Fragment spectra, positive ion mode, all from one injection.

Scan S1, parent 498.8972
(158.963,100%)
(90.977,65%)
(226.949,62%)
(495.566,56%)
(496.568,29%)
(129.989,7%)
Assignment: Likely inorganic or metal-containing ion. RT 681 s.

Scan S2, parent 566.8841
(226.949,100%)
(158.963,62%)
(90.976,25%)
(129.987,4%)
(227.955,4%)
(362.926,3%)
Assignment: Likely inorganic or metal-containing ion. RT 682 s.

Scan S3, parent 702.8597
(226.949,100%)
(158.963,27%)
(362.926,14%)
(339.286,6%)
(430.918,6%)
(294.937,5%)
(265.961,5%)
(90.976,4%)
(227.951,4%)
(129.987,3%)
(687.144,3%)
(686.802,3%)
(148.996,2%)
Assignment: Reads as salt cluster ion (C7H14O21P2Na9+). This scan alone may not settle the call. RT 702 s.

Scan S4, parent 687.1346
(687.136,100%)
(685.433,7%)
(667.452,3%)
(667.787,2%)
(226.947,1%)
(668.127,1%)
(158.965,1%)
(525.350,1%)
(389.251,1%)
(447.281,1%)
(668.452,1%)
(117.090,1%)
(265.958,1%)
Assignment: Likely inorganic or metal-containing ion. This scan alone may not settle the call. RT 688 s.

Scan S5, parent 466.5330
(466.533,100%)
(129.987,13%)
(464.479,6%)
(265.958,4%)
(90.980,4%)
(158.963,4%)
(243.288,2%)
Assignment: Likely inorganic or metal-containing ion. This scan alone may not settle the call. RT 693 s.

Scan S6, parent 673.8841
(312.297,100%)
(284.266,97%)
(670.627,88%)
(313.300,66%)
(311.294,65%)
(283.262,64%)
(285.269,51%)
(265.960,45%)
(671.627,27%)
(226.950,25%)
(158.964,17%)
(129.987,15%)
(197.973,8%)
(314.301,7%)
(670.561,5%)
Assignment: Likely inorganic or metal-containing ion. This scan alone may not settle the call. RT 720 s.

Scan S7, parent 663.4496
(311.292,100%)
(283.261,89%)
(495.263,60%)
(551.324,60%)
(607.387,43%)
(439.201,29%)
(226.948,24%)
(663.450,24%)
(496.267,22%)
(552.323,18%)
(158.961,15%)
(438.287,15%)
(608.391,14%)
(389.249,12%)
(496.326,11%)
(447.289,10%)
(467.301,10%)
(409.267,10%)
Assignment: Ion formula C42H64O4P+; adduct and structure open. This scan alone may not settle the call. RT 682 s.

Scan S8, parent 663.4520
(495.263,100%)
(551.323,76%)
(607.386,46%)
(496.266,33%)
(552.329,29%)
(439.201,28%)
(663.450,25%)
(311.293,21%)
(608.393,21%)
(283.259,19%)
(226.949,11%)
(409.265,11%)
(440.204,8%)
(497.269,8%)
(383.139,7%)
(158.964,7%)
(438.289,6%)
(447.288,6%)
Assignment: Ion formula C42H64O4P+; adduct and structure open. This scan alone may not settle the call. RT 680 s.

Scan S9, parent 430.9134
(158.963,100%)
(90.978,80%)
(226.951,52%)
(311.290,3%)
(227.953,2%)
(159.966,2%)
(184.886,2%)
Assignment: Likely inorganic or metal-containing ion. RT 732 s.

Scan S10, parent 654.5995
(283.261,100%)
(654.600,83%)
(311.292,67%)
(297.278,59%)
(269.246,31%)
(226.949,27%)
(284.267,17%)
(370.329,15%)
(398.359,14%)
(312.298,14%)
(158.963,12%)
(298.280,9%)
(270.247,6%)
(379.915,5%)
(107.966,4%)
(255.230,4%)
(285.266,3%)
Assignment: Best ion formula, uncertain: C40H80NO5+. This scan alone may not settle the call. RT 692 s.

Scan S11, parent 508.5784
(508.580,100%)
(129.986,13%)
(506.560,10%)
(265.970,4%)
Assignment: Likely inorganic or metal-containing ion. RT 701 s.

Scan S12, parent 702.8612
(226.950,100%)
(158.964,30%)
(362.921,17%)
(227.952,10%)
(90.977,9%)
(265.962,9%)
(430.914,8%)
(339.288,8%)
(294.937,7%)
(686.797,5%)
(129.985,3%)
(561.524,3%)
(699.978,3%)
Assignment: Reads as salt cluster ion (C7H14O21P2Na9+). This scan alone may not settle the call. RT 697 s.

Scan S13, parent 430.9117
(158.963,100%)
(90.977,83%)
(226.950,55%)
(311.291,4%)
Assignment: Likely inorganic or metal-containing ion. RT 700 s.

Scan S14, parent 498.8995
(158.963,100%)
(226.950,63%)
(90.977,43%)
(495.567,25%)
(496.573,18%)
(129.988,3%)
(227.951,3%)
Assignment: Reads as salt cluster ion (C7H3O10F6Na6+). RT 714 s.

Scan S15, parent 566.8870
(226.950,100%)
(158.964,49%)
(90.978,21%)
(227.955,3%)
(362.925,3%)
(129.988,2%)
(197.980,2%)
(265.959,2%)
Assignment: Likely inorganic or metal-containing ion. RT 714 s.

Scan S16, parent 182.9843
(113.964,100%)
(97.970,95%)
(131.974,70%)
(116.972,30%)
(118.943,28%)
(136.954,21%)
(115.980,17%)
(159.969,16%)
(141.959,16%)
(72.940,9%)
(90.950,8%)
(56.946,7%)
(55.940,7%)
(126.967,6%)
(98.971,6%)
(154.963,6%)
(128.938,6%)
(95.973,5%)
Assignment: Likely inorganic or metal-containing ion. RT 741 s.

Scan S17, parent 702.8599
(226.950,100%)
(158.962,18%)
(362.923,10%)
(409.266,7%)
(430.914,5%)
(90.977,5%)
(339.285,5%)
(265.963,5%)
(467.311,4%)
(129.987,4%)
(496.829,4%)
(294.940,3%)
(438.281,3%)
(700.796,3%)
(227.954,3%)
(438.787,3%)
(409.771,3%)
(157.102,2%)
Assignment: Reads as salt cluster ion (C7H14O21P2Na9+). This scan alone may not settle the call. RT 713 s.

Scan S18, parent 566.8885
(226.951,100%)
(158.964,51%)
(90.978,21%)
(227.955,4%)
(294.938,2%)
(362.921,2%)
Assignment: Likely inorganic or metal-containing ion. RT 733 s.

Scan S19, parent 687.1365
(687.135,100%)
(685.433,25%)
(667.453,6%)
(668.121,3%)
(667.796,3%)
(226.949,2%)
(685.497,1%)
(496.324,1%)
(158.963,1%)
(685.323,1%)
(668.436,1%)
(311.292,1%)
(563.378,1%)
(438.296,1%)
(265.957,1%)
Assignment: Likely inorganic or metal-containing ion. This scan alone may not settle the call. RT 687 s.

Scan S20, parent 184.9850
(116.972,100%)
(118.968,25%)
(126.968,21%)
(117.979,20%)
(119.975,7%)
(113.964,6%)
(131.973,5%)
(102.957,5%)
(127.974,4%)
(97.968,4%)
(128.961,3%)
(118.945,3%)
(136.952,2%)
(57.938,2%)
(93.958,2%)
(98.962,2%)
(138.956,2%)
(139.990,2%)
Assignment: Likely inorganic or metal-containing ion. RT 734 s.

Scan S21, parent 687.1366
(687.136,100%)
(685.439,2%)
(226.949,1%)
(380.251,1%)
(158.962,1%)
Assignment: Likely inorganic or metal-containing ion. This scan alone may not settle the call. RT 693 s.

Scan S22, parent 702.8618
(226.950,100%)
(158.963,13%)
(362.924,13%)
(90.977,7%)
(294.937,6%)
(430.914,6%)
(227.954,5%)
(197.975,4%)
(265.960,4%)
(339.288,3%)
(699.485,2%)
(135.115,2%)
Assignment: Reads as salt cluster ion (C7H14O21P2Na9+). This scan alone may not settle the call. RT 705 s.

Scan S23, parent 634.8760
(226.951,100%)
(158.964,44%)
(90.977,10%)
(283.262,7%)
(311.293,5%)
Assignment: Likely inorganic or metal-containing ion. RT 726 s.

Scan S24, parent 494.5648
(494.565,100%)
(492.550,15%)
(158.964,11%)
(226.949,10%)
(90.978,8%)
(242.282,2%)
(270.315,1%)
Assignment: Likely inorganic or metal-containing ion. This scan alone may not settle the call. RT 721 s.

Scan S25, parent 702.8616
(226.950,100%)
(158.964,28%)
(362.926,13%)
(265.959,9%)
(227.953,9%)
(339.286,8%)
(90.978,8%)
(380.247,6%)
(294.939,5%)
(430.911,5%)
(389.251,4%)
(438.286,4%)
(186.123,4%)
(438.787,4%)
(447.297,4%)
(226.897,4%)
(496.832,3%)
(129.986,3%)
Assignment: Reads as salt cluster ion (C7H14O21P2Na9+). RT 717 s.

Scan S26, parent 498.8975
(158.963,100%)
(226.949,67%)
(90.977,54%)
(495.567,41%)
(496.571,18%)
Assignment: Likely inorganic or metal-containing ion. RT 683 s.

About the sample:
Species: Mus musculus
Mass spectrometer: impact
Preparation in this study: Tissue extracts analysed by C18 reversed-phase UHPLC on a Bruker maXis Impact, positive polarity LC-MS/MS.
This injection: treatment: Candida colonization; method: C18 RP-UHPLC positive maXis Impact; material: uterus
MassIVE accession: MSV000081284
